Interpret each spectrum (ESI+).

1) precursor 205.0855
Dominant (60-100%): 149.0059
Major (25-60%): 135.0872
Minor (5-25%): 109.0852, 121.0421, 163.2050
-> Ion formula probably C12H13O3+. This scan alone may not settle the call. Some main peaks are unassigned, so the spectrum may be mixed. tR 13.9 min.

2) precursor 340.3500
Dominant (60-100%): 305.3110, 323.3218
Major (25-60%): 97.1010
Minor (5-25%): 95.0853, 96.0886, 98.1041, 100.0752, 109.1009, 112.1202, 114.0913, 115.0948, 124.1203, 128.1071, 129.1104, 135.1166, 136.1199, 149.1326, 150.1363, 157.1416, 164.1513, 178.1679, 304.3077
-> By mass alone: 135.1166 C10H15+, 128.1071 C7H14NO+, 114.0913 C6H12NO+, 109.1009 C8H13+, 97.1010 C7H13+, 95.0853 C7H11+. tR 14.0 min.

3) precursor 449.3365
Dominant (60-100%): 109.1012 [C8H13+], 123.1167 [C9H15+]
Major (25-60%): 95.0852 [C7H11+], 97.1007 [C7H13+], 137.1323 [C10H17+], 149.0230 [C8H5O3+]
Minor (5-25%): 111.1167 [C8H15+], 121.1020 [C9H13+], 124.1658, 125.1297, 128.9522, 151.1479 [C11H19+], 165.1629 [C12H21+], 182.0366
-> Ion formula probably C26H45N2O4+. This scan alone may not settle the call. Confidence 0.76. tR 14.2 min.

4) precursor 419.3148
Dominant (60-100%): 149.0233 [C8H5O3+]
Minor (5-25%): 152.0706
-> Likely formula C26H42O4 ([M+H]+, ion C26H43O4+). Class: Benzene and substituted derivatives. Confidence 0.78. tR 14.2 min.
Structure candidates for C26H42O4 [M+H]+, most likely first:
Diisononyl phthalate, CC(C)CCCCCCOC(=O)c1ccccc1C(=O)OCCCCCCC(C)C 0.30
CCCCC(C)COC(=O)c1ccccc1C(=O)OCCC(C)CC(C)CCCC 0.06
2-O-butan-2-yl 1-O-tetradecyl benzene-1,2-dicarboxylate, CCCCCCCCCCCCCCOC(=O)c1ccccc1C(=O)OC(C)CC 0.04
Dinonyl phthalate, CCCCCCCCCOC(=O)c1ccccc1C(=O)OCCCCCCCCC 0.04
1-O-dodecyl 2-O-(4-methylpentyl) benzene-1,2-dicarboxylate, CCCCCCCCCCCCOC(=O)c1ccccc1C(=O)OCCCC(C)C 0.04
something else 0.52

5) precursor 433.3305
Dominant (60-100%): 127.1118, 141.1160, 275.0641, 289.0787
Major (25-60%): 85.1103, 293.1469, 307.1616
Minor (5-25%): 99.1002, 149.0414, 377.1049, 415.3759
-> Ion formula probably C27H45O4+. This scan alone may not settle the call. Some main peaks are unassigned, so the spectrum may be mixed. tR 14.2 min.

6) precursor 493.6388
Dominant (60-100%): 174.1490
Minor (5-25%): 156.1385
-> By mass alone: 174.1490 C9H20NO2+, 156.1385 C9H18NO+. tR 14.2 min.

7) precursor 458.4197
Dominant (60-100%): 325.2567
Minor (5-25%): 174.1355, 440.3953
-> Ion formula probably C27H56NO4+. This scan alone may not settle the call. Some main peaks are unassigned, so the spectrum may be mixed. tR 14.3 min.

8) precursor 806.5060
Dominant (60-100%): 806.5089 [precursor]
Major (25-60%): 370.1738 [C18H25N3NaO4+]
Minor (5-25%): 152.0069 [C3H3N3NaO3+], 219.1745 [C15H23O+], 241.1566 [C15H22NaO+], 588.3411
Trace (0-5%): 371.1770, 589.3445
-> [M+Na]+ of C48H69N3O6; a weak lead is CC(C)Cc1cc(Cn2c(=O)n(Cc3cc(CC(C)C)c(O)c(C(C)(C)C)c3)c(=O)n(Cc3cc(CC(C)C)c(O)c(C(C)(C)C)c3)c2=O)cc(C(C)(C)C)c1O or something close to it. Class: Benzene and substituted derivatives. Confidence 0.51. tR 14.4 min.
Structure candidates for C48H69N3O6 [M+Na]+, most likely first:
Irganox 3114, CC(C)(C)c1cc(Cn2c(=O)n(Cc3cc(C(C)(C)C)c(O)c(C(C)(C)C)c3)c(=O)n(Cc3cc(C(C)(C)C)c(O)c(C(C)(C)C)c3)c2=O)cc(C(C)(C)C)c1O 0.30
CC(C)Cc1cc(Cn2c(=O)n(Cc3cc(CC(C)C)c(O)c(C(C)(C)C)c3)c(=O)n(Cc3cc(CC(C)C)c(O)c(C(C)(C)C)c3)c2=O)cc(C(C)(C)C)c1O 0.03
something else 0.67

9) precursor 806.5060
Dominant (60-100%): 588.3215 [C36H43N3NaO3+]
Major (25-60%): 370.1791
Minor (5-25%): 241.1981
-> Likely formula C48H69N3O6 ([M+Na]+, ion C48H69N3NaO6+). Class: Benzene and substituted derivatives. This scan alone may not settle the call. Confidence 0.75. tR 14.4 min.
Structure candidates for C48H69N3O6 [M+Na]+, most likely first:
Irganox 3114, CC(C)(C)c1cc(Cn2c(=O)n(Cc3cc(C(C)(C)C)c(O)c(C(C)(C)C)c3)c(=O)n(Cc3cc(C(C)(C)C)c(O)c(C(C)(C)C)c3)c2=O)cc(C(C)(C)C)c1O 0.30
something else 0.70

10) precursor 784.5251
Dominant (60-100%): 437.3609 [C27H49O4+], 510.4291 [C34H56NO2+], 566.3226 [C32H44N3O6+], 728.4978 [C45H66N3O5+ (loss of C3H4O)]
Major (25-60%): 347.1657 [C26H21N+•], 436.3778 [C27H50NO3+], 565.3331 [C38H45O4+], 699.8452, 726.6755, 766.5864, 769.7172
Minor (5-25%): 260.2845, 273.0790 [C18H11NO2+•], 299.3328, 346.2114 [C19H28N3O3+], 506.4300 [C30H56N3O3+], 568.1768, 605.5258, 721.7842, 724.3131, 753.0143, 767.5203 [C48H69N3O5+•]
-> Likely formula C48H69N3O6 ([M+H]+, ion C48H70N3O6+). Another ion of the same compound would help confirm this. Confidence 0.75. tR 14.4 min.

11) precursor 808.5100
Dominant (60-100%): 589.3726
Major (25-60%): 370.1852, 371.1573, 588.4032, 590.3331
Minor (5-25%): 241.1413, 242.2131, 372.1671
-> Ion formula probably C48H69N3NaO6+. The selected precursor is its M+2 isotope peak. Confidence 0.53. tR 14.4 min.

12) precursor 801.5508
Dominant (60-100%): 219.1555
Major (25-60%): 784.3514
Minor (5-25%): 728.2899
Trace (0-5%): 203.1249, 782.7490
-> Ion formula probably C48H73N4O6+. This scan alone may not settle the call. Some main peaks are unassigned, so the spectrum may be mixed. tR 14.5 min.

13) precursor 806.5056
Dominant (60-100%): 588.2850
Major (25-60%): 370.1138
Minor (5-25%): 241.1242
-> Likely formula C48H69N3O6 ([M+Na]+, ion C48H69N3NaO6+). This scan alone may not settle the call. Confidence 0.75. tR 14.5 min.
Structure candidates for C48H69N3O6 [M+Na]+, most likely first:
Irganox 3114, CC(C)(C)c1cc(Cn2c(=O)n(Cc3cc(C(C)(C)C)c(O)c(C(C)(C)C)c3)c(=O)n(Cc3cc(C(C)(C)C)c(O)c(C(C)(C)C)c3)c2=O)cc(C(C)(C)C)c1O 0.30
something else 0.70

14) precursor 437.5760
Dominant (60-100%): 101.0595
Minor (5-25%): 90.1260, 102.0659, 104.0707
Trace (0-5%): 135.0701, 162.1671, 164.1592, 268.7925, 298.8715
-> By mass alone: 104.0707 C4H10NO2+, 102.0659 C3H8N3O+, 101.0595 C5H9O2+. tR 14.6 min.

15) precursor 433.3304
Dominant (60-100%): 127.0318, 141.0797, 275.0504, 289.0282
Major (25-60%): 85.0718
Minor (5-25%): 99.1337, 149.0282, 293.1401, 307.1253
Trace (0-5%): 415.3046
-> Ion formula probably C27H45O4+. This scan alone may not settle the call. Some main peaks are unassigned, so the spectrum may be mixed. tR 14.7 min.

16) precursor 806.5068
Dominant (60-100%): 806.5076 [precursor]
Minor (5-25%): 370.1733 [C18H25N3NaO4+], 588.3402
Trace (0-5%): 152.0067 [C3H3N3NaO3+], 219.1742 [C15H23O+], 241.1564 [C15H22NaO+]
-> [M+Na]+ of C48H69N3O6; a weak lead is CC(C)Cc1cc(Cn2c(=O)n(Cc3cc(CC(C)C)c(O)c(C(C)(C)C)c3)c(=O)n(Cc3cc(CC(C)C)c(O)c(C(C)(C)C)c3)c2=O)cc(C(C)(C)C)c1O or something close to it. Class: Benzene and substituted derivatives. Confidence 0.51. tR 14.8 min.
Structure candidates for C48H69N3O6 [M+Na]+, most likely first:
Irganox 3114, CC(C)(C)c1cc(Cn2c(=O)n(Cc3cc(C(C)(C)C)c(O)c(C(C)(C)C)c3)c(=O)n(Cc3cc(C(C)(C)C)c(O)c(C(C)(C)C)c3)c2=O)cc(C(C)(C)C)c1O 0.30
CC(C)Cc1cc(Cn2c(=O)n(Cc3cc(CC(C)C)c(O)c(C(C)(C)C)c3)c(=O)n(Cc3cc(CC(C)C)c(O)c(C(C)(C)C)c3)c2=O)cc(C(C)(C)C)c1O 0.03
something else 0.67

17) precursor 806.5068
Dominant (60-100%): 588.3280 [C34H47NNaO6+]
Major (25-60%): 370.1379
Minor (5-25%): 241.1950 [C18H25+]
-> Likely formula C48H69N3O6 ([M+Na]+, ion C48H69N3NaO6+). Class: Benzene and substituted derivatives. This scan alone may not settle the call. Confidence 0.75. tR 14.8 min.
Structure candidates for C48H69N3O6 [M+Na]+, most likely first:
Irganox 3114, CC(C)(C)c1cc(Cn2c(=O)n(Cc3cc(C(C)(C)C)c(O)c(C(C)(C)C)c3)c(=O)n(Cc3cc(C(C)(C)C)c(O)c(C(C)(C)C)c3)c2=O)cc(C(C)(C)C)c1O 0.30
something else 0.70

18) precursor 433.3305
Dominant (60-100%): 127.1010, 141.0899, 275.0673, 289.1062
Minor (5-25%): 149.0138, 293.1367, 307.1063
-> Ion formula probably C27H45O4+. This scan alone may not settle the call. Some main peaks are unassigned, so the spectrum may be mixed. tR 14.8 min.

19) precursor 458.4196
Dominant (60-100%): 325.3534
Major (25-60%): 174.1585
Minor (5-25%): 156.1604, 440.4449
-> Ion formula probably C27H56NO4+. This scan alone may not settle the call. tR 14.9 min.

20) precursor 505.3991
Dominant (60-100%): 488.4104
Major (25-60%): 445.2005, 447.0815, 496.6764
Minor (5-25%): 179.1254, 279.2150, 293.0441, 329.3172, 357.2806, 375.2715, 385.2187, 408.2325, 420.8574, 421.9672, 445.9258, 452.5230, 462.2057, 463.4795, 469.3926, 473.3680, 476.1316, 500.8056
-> Ion formula probably C30H53N2O4+. This scan alone may not settle the call. Some main peaks are unassigned, so the spectrum may be mixed. tR 15.1 min.

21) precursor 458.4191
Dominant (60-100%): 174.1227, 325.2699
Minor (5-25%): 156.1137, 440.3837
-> Composition C27H56NO4+; not identified further. This scan alone may not settle the call. Some main peaks are unassigned, so the spectrum may be mixed. tR 15.2 min.

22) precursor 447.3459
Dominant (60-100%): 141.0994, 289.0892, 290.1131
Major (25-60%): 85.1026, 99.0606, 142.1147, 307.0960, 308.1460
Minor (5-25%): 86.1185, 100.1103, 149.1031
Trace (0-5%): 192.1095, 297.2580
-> Ion formula probably C28H47O4+. Some main peaks are unassigned, so the spectrum may be mixed. tR 15.3 min.

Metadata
Organism: Homo sapiens
MS platform: LTQ Velos ETD
Clinical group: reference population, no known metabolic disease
Material: cerebrospinal fluid
Method: LC-MS/MS lipidomics, positive mode
Study: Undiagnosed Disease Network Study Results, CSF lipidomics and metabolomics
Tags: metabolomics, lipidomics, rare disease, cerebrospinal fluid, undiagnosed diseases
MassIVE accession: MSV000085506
